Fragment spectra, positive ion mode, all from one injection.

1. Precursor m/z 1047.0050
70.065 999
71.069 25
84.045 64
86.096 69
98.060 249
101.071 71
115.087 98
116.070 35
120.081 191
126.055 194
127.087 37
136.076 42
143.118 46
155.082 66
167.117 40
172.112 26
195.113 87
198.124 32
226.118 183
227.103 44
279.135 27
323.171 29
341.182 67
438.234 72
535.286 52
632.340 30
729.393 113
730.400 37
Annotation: Low-mass fragments fit 155.082 C7H11N2O2+, 126.055 C6H8NO2+, 120.081 C8H10N+, 115.087 C5H11N2O+, 101.071 C4H9N2O+, 98.060 C5H8NO+, 86.096 C5H12N+, 84.045 C4H6NO+, 70.065 C4H8N+. Often a marker: 120.081 (phenylalanine immonium), 70.065 (proline immonium); isomers are possible. Formula: undetermined. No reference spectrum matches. Elutes at 4.4 min.

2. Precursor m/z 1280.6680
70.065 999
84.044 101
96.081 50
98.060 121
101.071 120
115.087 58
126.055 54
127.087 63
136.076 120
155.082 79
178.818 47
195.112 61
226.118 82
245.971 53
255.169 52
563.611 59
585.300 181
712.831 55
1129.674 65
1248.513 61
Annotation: Low-mass fragments fit 155.082 C7H11N2O2+, 136.076 C8H10NO+, 127.087 C6H11N2O+, 126.055 C6H8NO2+, 115.087 C5H11N2O+, 101.071 C4H9N2O+, 98.060 C5H8NO+, 96.081 C6H10N+, 84.044 C4H6NO+, 70.065 C4H8N+. Often a marker: 70.065 (proline immonium); isomers are possible. Formula: undetermined. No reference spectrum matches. Elutes at 4.6 min.

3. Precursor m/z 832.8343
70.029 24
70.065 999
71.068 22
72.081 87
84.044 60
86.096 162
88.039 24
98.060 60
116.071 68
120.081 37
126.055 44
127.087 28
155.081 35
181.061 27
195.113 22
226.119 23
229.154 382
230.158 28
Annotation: Low-mass fragments fit 116.071 C5H10NO2+, 98.060 C5H8NO+, 86.096 C5H12N+, 84.044 C4H6NO+, 72.081 C4H10N+, 70.065 C4H8N+. Often a marker: 86.096 (leucine or isoleucine immonium), 70.065 (proline immonium); isomers are possible. Formula: undetermined. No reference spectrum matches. Elutes at 4.5 min.

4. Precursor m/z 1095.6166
70.065 999 C4H8N+
72.081 581 C4H10N+
83.060 68 C4H7N2+
84.045 189 C4H6NO+
86.096 387 C5H12N+
87.055 90 C3H7N2O+
101.071 82 C4H9N2O+
129.102 118 C6H13N2O+
140.082 82 C6H10N3O+
141.066 62 C6H9N2O2+
167.082 187 C8H11N2O2+
168.076 138 C7H10N3O2+
169.061 189 C7H9N2O3+
184.108 107 C8H14N3O2+
186.087 134 C7H12N3O3+
200.139 71 C9H18N3O2+
212.103 622 C9H14N3O3+
225.098 133 C9H13N4O3+
226.082 125 C9H12N3O4+
242.149 103 C11H20N3O3+
243.109 101 C9H15N4O4+
296.172 81 C13H22N5O3+
297.155 118
324.167 75 C14H22N5O4+
325.187 146
524.281 60
641.360 272
1095.611 62 C48H83N14O15+ precursor
Annotation: Best ion formula, uncertain: C48H83N14O15+. Likely class: Polypeptides. Elutes at 4.4 min.

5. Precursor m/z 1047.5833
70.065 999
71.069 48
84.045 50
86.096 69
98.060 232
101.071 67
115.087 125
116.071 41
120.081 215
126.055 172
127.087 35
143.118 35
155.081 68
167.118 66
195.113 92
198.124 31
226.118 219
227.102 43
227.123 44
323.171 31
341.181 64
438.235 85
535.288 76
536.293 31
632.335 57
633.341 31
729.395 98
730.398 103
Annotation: Low-mass fragments fit 167.118 C9H15N2O+, 155.081 C7H11N2O2+, 126.055 C6H8NO2+, 120.081 C8H10N+, 115.087 C5H11N2O+, 101.071 C4H9N2O+, 98.060 C5H8NO+, 86.096 C5H12N+, 70.065 C4H8N+. Often a marker: 120.081 (phenylalanine immonium), 70.065 (proline immonium); isomers are possible. Formula: undetermined. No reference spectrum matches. Elutes at 4.4 min.

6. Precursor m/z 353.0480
102.115 15
132.023 16
255.081 44 C19H11O+ (loss of H2O4S)
271.075 322 C19H11O2+ (loss of H2O3S)
273.090 103 C19H13O2+ (loss of SO3)
287.070 37 C19H11O3+ (loss of H2O2S)
289.085 21 C19H13O3+ (loss of O2S)
353.047 999 C19H13O5S+ precursor
Annotation: Best ion formula, uncertain: C19H13O5S+. Elutes at 4.6 min.
Possible structures for C19H12O5S [M+H]+ (probability): 2-(3-oxoxanthen-9-yl)benzenesulfonic acid, O=c1ccc2c(-c3ccccc3S(=O)(=O)O)c3ccccc3oc-2c1 (13%) | O=S1(=O)OC2(c3ccccc3Oc3cc(O)ccc32)c2ccccc21 (in silico) (11%) | something else (76%)

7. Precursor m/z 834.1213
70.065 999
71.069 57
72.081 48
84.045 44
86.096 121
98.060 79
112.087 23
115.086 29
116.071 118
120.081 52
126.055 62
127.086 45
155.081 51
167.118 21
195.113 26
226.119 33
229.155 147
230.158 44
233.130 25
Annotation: Low-mass fragments fit 155.081 C7H11N2O2+, 126.055 C6H8NO2+, 120.081 C8H10N+, 116.071 C5H10NO2+, 98.060 C5H8NO+, 86.096 C5H12N+, 70.065 C4H8N+. Often a marker: 70.065 (proline immonium); isomers are possible. Formula: undetermined. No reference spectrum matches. Elutes at 4.5 min.

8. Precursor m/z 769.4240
56.050 40 C3H6N+
62.888 42
68.046 40
70.065 999 C4H8N+
72.081 60 C4H10N+
84.044 121 C4H6NO+
86.096 80 C5H12N+
98.060 111 C5H8NO+
101.071 190 C4H9N2O+
104.053 54
111.989 37
115.087 103 C5H11N2O+
120.081 74 C8H10N+
126.055 61 C6H8NO2+
127.087 44 C6H11N2O+
129.103 49 C6H13N2O+
136.076 53 C8H10NO+
145.097 69 C6H13N2O2+
226.119 93 C10H16N3O3+
263.139 89 C14H19N2O3+
276.782 42
323.170 146 C14H27O8+
507.289 54
585.301 658 C29H41N6O7+
Annotation: C38H57N8O9+; most likely C38H56N8O9 as [M+H]+. No structure assigned. Likely class: Carboxylic acids and derivatives. Elutes at 4.3 min.

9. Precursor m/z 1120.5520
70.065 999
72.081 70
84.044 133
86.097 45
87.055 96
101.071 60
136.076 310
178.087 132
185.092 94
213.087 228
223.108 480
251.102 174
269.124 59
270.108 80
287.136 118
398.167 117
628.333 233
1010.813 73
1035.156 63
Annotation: Low-mass fragments fit 136.076 C8H10NO+, 101.071 C4H9N2O+, 87.055 C3H7N2O+, 84.044 C4H6NO+, 72.081 C4H10N+, 70.065 C4H8N+. Often a marker: 136.076 (tyrosine immonium), 70.065 (proline immonium); isomers are possible. Formula: undetermined. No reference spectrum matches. Elutes at 4.4 min.

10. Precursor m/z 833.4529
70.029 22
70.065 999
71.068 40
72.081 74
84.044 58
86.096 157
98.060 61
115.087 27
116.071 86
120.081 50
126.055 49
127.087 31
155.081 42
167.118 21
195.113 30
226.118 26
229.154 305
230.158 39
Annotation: Low-mass fragments fit 116.071 C5H10NO2+, 98.060 C5H8NO+, 86.096 C5H12N+, 84.044 C4H6NO+, 72.081 C4H10N+, 70.065 C4H8N+. Often a marker: 86.096 (leucine or isoleucine immonium), 70.065 (proline immonium); isomers are possible. Formula: undetermined. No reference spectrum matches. Elutes at 4.4 min.

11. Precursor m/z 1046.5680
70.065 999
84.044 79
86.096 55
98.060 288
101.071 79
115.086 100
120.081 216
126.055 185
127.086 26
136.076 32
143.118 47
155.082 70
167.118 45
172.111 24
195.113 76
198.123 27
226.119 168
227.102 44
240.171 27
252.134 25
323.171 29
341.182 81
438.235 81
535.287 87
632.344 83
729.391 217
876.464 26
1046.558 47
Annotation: Low-mass fragments fit 155.082 C7H11N2O2+, 126.055 C6H8NO2+, 120.081 C8H10N+, 115.086 C5H11N2O+, 101.071 C4H9N2O+, 98.060 C5H8NO+, 86.096 C5H12N+, 84.044 C4H6NO+, 70.065 C4H8N+. Often a marker: 120.081 (phenylalanine immonium), 70.065 (proline immonium); isomers are possible. Formula: undetermined. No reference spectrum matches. Elutes at 4.3 min.

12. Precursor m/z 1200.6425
70.065 999 C4H8N+
84.044 45 C4H6NO+
86.096 43 C5H12N+
90.083 29
98.060 217 C5H8NO+
101.071 51 C4H9N2O+
115.087 75 C5H11N2O+
120.081 61 C8H10N+
126.055 262 C6H8NO2+
127.087 88 C6H11N2O+
131.130 28
155.082 175 C7H11N2O2+
167.118 37
172.112 50 C12H14N+
188.144 32
195.112 67
198.124 44 C9H16N3O2+
212.103 68 C9H14N3O3+
226.118 203 C10H16N3O3+
341.182 37
438.233 73
493.263 32
535.288 42
729.389 76
1065.886 37
Annotation: Best ion formula, uncertain: C59H86N13O14+. Elutes at 4.4 min.

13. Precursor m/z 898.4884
60.044 64 C2H6NO+
70.065 999 C4H8N+
72.081 59 C4H10N+
126.055 55 C6H8NO2+
162.154 54
177.898 56
357.393 62
438.234 75
525.268 75
577.503 61
754.431 88 C30H60N9O13+
767.391 120 C34H55N8O12+
805.069 64
898.479 143 C40H68N9O14+ precursor
Annotation: C40H68N9O14+; most likely C40H67N9O14 as [M+H]+. No structure assigned. Likely class: Polypeptides. This scan alone may not settle the call. Elutes at 4.5 min.

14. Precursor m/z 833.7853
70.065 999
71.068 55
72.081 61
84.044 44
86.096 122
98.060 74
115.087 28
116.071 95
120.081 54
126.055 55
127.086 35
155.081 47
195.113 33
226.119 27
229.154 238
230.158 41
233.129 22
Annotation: Low-mass fragments fit 126.055 C6H8NO2+, 120.081 C8H10N+, 116.071 C5H10NO2+, 98.060 C5H8NO+, 86.096 C5H12N+, 72.081 C4H10N+, 70.065 C4H8N+. Often a marker: 70.065 (proline immonium); isomers are possible. Formula: undetermined. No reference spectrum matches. Elutes at 4.4 min.

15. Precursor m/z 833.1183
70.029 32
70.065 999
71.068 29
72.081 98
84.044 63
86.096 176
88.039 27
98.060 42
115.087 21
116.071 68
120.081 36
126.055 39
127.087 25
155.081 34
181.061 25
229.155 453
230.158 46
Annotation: Low-mass fragments fit 116.071 C5H10NO2+, 86.096 C5H12N+, 84.044 C4H6NO+, 72.081 C4H10N+, 70.065 C4H8N+. Often a marker: 86.096 (leucine or isoleucine immonium), 70.065 (proline immonium); isomers are possible. Formula: undetermined. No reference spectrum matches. Elutes at 4.4 min.

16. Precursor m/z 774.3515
70.029 70 C3H4NO+
70.065 161 C4H8N+
86.096 999 C5H12N+
88.039 880 C3H6NO2+
91.924 44
110.096 59 C7H12N+
130.050 217 C5H8NO3+
130.175 43
145.871 46
158.045 408 C6H8NO4+
184.073 88
185.055 94 C7H9N2O4+
186.191 43
203.066 107 C7H11N2O5+
220.216 52
231.061 168 C8H11N2O6+
271.009 50
273.071 128 C10H13N2O7+
306.072 55 C13H12N3O6+
324.085 57 C14H10N7O3+
388.098 215
473.186 156
501.183 356
572.220 368 C23H34N5O12+
642.498 57
Annotation: C32H52N7O15+; most likely C32H51N7O15 as [M+H]+. No structure assigned. Elutes at 4.5 min.

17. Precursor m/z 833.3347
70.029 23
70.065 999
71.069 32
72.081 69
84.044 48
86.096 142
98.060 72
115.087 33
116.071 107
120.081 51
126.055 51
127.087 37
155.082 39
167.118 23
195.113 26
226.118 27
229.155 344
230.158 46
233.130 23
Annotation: Low-mass fragments fit 126.055 C6H8NO2+, 120.081 C8H10N+, 116.071 C5H10NO2+, 98.060 C5H8NO+, 86.096 C5H12N+, 72.081 C4H10N+, 70.065 C4H8N+. Often a marker: 70.065 (proline immonium); isomers are possible. Formula: undetermined. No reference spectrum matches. Elutes at 4.5 min.

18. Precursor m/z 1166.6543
70.065 999 C4H8N+
72.081 188 C4H10N+
84.044 125 C4H6NO+
86.096 231 C5H12N+
87.055 39
89.071 82 C3H9N2O+
101.071 60 C4H9N2O+
115.086 72 C5H11N2O+
127.086 46 C6H11N2O+
136.076 82 C8H10NO+
155.082 49 C7H11N2O2+
167.082 81 C8H11N2O2+
183.149 44 C10H19N2O+
184.109 83 C8H14N3O2+
200.104 40
212.103 257 C9H14N3O3+
214.118 40 C9H16N3O3+
226.117 64
279.134 97
297.154 43 C12H25O8+
325.188 50 C16H21N8+
407.931 40
499.420 43
641.361 194
850.477 60
911.612 40
922.493 43 C47H68N7O12+
1158.018 43
Annotation: C56H88N13O14+; most likely C28H42N6O7 as [2M+NH4]+. No structure assigned. This ion alone may not settle the call. Elutes at 4.4 min.

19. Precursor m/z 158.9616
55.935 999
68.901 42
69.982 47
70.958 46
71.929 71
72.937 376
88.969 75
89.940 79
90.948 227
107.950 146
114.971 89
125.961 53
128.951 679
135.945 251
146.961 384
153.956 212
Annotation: Likely inorganic or metal-containing ion. Elutes at 4.5 min.

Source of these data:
Species: Homo sapiens
Acquired on: Q Exactive
Clinical group: cystic fibrosis
Treatment: before Trikafta
Dataset: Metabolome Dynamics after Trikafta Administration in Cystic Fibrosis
